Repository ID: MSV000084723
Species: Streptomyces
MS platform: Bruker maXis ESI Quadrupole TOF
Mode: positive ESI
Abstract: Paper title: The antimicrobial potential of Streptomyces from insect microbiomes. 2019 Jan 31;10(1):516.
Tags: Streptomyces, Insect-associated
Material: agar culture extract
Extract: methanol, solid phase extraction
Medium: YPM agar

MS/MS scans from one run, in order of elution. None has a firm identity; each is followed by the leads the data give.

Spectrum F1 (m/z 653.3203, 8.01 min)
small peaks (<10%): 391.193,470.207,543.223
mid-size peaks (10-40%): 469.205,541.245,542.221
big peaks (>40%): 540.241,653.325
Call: Ion C31H46N6NaO8+, likely [M+Na]+ of C31H46N6O8; structure open. Another ion of the same compound would help confirm this. Estimated probability 0.86.

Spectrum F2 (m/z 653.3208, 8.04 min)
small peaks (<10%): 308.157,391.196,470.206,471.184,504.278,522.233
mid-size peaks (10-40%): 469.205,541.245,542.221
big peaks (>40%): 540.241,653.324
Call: Ion C31H46N6NaO8+, likely [M+Na]+ of C31H46N6O8; structure open. Another ion of the same compound would help confirm this. Estimated probability 0.89.

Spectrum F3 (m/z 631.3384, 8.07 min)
small peaks (<10%): 154.089,169.134 [C9H17N2O+],185.130 [C9H17N2O2+],188.112,204.141,235.072,282.181,286.154,334.172 [C12H24N5O6+],399.260,429.213,603.356 [C30H47N6O7+ (CO lost)],631.347 [C31H47N6O8+ precursor]
mid-size peaks (10-40%): 150.057 [C8H8NO2+],169.098 [C8H13N2O2+],187.111,197.128 [C10H17N2O2+],233.093 [C12H13N2O3+],268.167 [C13H22N3O3+],301.194,304.166,318.144,332.158
big peaks (>40%): 203.140 [C9H19N2O3+],300.191
Call: Tentatively Cc1ccc(C(=O)NC2C(=O)NC(C(C)C)C(=O)N3CCCC3C(=O)N(C)CC(=O)N(C)C(C(C)C)C(=O)OC2C)c(N)c1O or a related isomer (C31H46N6O8, [M+H]+). Estimated probability 0.56.
Ranked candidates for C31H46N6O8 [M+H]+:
Cc1ccc(C(=O)NC2C(=O)NC(C(C)C)C(=O)N3CCCC3C(=O)N(C)CC(=O)N(C)C(C(C)C)C(=O)OC2C)c(N)c1O (56%)
not listed (44%)

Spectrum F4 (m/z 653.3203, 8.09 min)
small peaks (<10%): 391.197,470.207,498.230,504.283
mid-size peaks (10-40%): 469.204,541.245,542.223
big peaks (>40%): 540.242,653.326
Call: Tentatively Cc1ccc(C(=O)NC2C(=O)NC(C(C)C)C(=O)N3CCCC3C(=O)N(C)CC(=O)N(C)C(C(C)C)C(=O)OC2C)c(N)c1O or a related isomer (C31H46N6O8, [M+Na]+). Another ion of the same compound would help confirm this. Estimated probability 0.51.

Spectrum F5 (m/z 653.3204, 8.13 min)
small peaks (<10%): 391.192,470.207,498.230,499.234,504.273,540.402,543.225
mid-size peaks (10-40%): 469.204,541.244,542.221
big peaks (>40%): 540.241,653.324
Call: Ion C31H46N6NaO8+, likely [M+Na]+ of C31H46N6O8; structure open. Another ion of the same compound would help confirm this. Estimated probability 0.83.

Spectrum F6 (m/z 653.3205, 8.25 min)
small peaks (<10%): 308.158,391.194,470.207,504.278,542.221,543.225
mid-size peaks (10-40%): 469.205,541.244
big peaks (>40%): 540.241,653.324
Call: Tentatively Cc1ccc(C(=O)NC2C(=O)NC(C(C)C)C(=O)N3CCCC3C(=O)N(C)CC(=O)N(C)C(C(C)C)C(=O)OC2C)c(N)c1O or a related isomer (C31H46N6O8, [M+Na]+). Another ion of the same compound would help confirm this. Estimated probability 0.51.

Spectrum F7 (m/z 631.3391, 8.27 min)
small peaks (<10%): 150.058,169.099 [C8H13N2O2+],234.095,282.178 [C9H24N5O5+],286.160,302.156,319.145,334.172 [C12H24N5O6+],399.256,431.225,603.351 [C30H47N6O7+ (CO lost)],631.341 [C31H47N6O8+ precursor]
mid-size peaks (10-40%): 169.134 [C9H17N2O+],187.109 [C8H15N2O3+],197.129 [C10H17N2O2+],204.143,233.092 [C12H13N2O3+],268.164,269.175,301.193,304.164,318.144,332.160
big peaks (>40%): 203.139 [C9H19N2O3+],300.192
Call: Tentatively Cc1ccc(C(=O)NC2C(=O)NC(C(C)C)C(=O)N3CCCC3C(=O)N(C)CC(=O)N(C)C(C(C)C)C(=O)OC2C)c(N)c1O or a related isomer (C31H46N6O8, [M+H]+). Estimated probability 0.56.
Ranked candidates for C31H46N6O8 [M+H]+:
Cc1ccc(C(=O)NC2C(=O)NC(C(C)C)C(=O)N3CCCC3C(=O)N(C)CC(=O)N(C)C(C(C)C)C(=O)OC2C)c(N)c1O (56%)
not listed (44%)

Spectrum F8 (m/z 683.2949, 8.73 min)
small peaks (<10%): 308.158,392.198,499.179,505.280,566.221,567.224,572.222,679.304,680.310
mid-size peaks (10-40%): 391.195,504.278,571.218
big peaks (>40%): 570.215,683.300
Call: Tentative formulas, best first: C44H43O7+ 0.09.

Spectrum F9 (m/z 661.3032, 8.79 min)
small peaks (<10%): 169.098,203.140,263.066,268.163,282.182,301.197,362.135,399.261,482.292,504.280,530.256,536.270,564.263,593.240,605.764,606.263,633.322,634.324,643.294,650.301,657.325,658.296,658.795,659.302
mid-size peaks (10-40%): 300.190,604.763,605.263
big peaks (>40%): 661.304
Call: Mass differences fit H2O to 643.294, C5H8 to 593.240.

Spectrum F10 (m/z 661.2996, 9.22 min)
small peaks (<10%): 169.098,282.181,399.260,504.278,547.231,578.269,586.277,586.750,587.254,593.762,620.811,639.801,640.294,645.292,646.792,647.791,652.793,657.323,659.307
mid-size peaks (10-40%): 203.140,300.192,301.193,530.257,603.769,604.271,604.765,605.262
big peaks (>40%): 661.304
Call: Mass differences fit C2H5NO2 to 586.277.

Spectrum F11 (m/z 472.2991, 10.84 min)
small peaks (<10%): 200.953,305.092,361.159,398.271,455.294
mid-size peaks (10-40%): 397.271 [C24H38NaO3+ (C2H5NO2 lost)],454.292 [C26H41NNaO4+ (H2O lost)]
big peaks (>40%): 472.302 [C26H43NNaO5+ precursor]
Call: Tentatively glycodeoxycholic acid, CC(CCC(=O)NCC(=O)O)C1CCC2C3CCC4CC(O)CCC4(C)C3CC(O)C12C (C26H43NO5, [M+Na]+). Class: Steroids and steroid derivatives. Estimated probability 0.66.
Ranked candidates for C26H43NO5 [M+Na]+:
glycodeoxycholic acid, CC(CCC(=O)NCC(=O)O)C1CCC2C3CCC4CC(O)CCC4(C)C3CC(O)C12C (66%)
Glycoursodeoxycholic acid, CC(CCC(=O)NCC(=O)O)C1CCC2C3C(O)CC4CC(O)CCC4(C)C3CCC12C (4%)
Glycohyodeoxycholic acid, CC(CCC(=O)NCC(=O)O)C1CCC2C3CC(O)C4CC(O)CCC4(C)C3CCC12C (4%)
not listed (26%)

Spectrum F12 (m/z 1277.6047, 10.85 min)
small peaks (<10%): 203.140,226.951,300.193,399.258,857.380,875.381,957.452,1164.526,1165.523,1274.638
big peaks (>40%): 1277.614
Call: Tentatively Actinomycin D-CD, CCC(C)C1NC(=O)C(NC(=O)c2cccc3oc4c(C)c(=O)c(N)c(C(=O)NC5C(=O)NC(C(C)C)C(=O)N6CCCC6C(=O)N(C)CC(=O)N(C)C(C(C)C)C(=O)OC5C)c-4nc23)C(C)OC(=O)C(C(C)C)N(C)C(=O)CN(C)C(=O)C2CCCN2C1=O or a related isomer (C62H86N12O16, [M+Na]+). This scan alone may not settle the call. Estimated probability 0.57.
Ranked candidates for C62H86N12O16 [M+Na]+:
Actinomycin D, Cc1c2oc3c(C)ccc(C(=O)NC4C(=O)NC(C(C)C)C(=O)N5CCCC5C(=O)N(C)CC(=O)N(C)C(C(C)C)C(=O)OC4C)c3nc-2c(C(=O)NC2C(=O)NC(C(C)C)C(=O)N3CCCC3C(=O)N(C)CC(=O)N(C)C(C(C)C)C(=O)OC2C)c(N)c1=O (30%)
Actinomycin D-CD, CCC(C)C1NC(=O)C(NC(=O)c2cccc3oc4c(C)c(=O)c(N)c(C(=O)NC5C(=O)NC(C(C)C)C(=O)N6CCCC6C(=O)N(C)CC(=O)N(C)C(C(C)C)C(=O)OC5C)c-4nc23)C(C)OC(=O)C(C(C)C)N(C)C(=O)CN(C)C(=O)C2CCCN2C1=O (18%)
Cc1c2oc3c(C)ccc(C(=O)OC(C)C4NC(=O)C(C(C)C)N(C)C(=O)CN(C)C(=O)C5CCCN5C(=O)C(C(C)C)NC4=O)c3nc-2c(C(=O)OC(C)C2NC(=O)C(C(C)C)N(C)C(=O)CN(C)C(=O)C3CCCN3C(=O)C(C(C)C)NC2=O)c(N)c1=O (8%)
CCC(C)C1NC(=O)C(NC(=O)c2c3nc4c(C(=O)NC5C(=O)NC(C(C)CC)C(=O)N6CCCC6C(=O)N(C)CC(=O)NC(C(C)C)C(=O)OC5C)ccc(C)c4oc-3c(C)c(=O)c2N)C(C)OC(=O)C(C(C)C)NC(=O)CN(C)C(=O)C2CCCN2C1=O (5%)
not listed (39%)

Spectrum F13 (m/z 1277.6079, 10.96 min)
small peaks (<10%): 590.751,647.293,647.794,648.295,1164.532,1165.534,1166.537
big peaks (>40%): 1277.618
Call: Best ion formula, uncertain: C62H86N12NaO16+. This scan alone may not settle the call.

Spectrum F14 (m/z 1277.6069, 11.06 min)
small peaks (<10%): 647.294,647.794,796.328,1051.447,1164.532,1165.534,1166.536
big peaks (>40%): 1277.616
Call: Likely Actinomycin D-CD, CCC(C)C1NC(=O)C(NC(=O)c2cccc3oc4c(C)c(=O)c(N)c(C(=O)NC5C(=O)NC(C(C)C)C(=O)N6CCCC6C(=O)N(C)CC(=O)N(C)C(C(C)C)C(=O)OC5C)c-4nc23)C(C)OC(=O)C(C(C)C)N(C)C(=O)CN(C)C(=O)C2CCCN2C1=O or a close isomer (C62H86N12O16, [M+Na]+). Class: Peptidomimetics. This scan alone may not settle the call. Estimated probability 0.72.
Ranked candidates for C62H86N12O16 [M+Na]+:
Actinomycin D-CD, CCC(C)C1NC(=O)C(NC(=O)c2cccc3oc4c(C)c(=O)c(N)c(C(=O)NC5C(=O)NC(C(C)C)C(=O)N6CCCC6C(=O)N(C)CC(=O)N(C)C(C(C)C)C(=O)OC5C)c-4nc23)C(C)OC(=O)C(C(C)C)N(C)C(=O)CN(C)C(=O)C2CCCN2C1=O (13%)
Actinomycin D, Cc1c2oc3c(C)ccc(C(=O)NC4C(=O)NC(C(C)C)C(=O)N5CCCC5C(=O)N(C)CC(=O)N(C)C(C(C)C)C(=O)OC4C)c3nc-2c(C(=O)NC2C(=O)NC(C(C)C)C(=O)N3CCCC3C(=O)N(C)CC(=O)N(C)C(C(C)C)C(=O)OC2C)c(N)c1=O (4%)
not listed (83%)

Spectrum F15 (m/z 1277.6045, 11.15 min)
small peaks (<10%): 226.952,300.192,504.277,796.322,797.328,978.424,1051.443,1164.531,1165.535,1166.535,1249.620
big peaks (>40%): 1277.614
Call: Tentatively Actinomycin D, Cc1c2oc3c(C)ccc(C(=O)NC4C(=O)NC(C(C)C)C(=O)N5CCCC5C(=O)N(C)CC(=O)N(C)C(C(C)C)C(=O)OC4C)c3nc-2c(C(=O)NC2C(=O)NC(C(C)C)C(=O)N3CCCC3C(=O)N(C)CC(=O)N(C)C(C(C)C)C(=O)OC2C)c(N)c1=O or a related isomer (C62H86N12O16, [M+Na]+). Class: Peptidomimetics. Estimated probability 0.62.
Ranked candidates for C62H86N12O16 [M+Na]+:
Actinomycin D, Cc1c2oc3c(C)ccc(C(=O)NC4C(=O)NC(C(C)C)C(=O)N5CCCC5C(=O)N(C)CC(=O)N(C)C(C(C)C)C(=O)OC4C)c3nc-2c(C(=O)NC2C(=O)NC(C(C)C)C(=O)N3CCCC3C(=O)N(C)CC(=O)N(C)C(C(C)C)C(=O)OC2C)c(N)c1=O (62%)
not listed (38%)
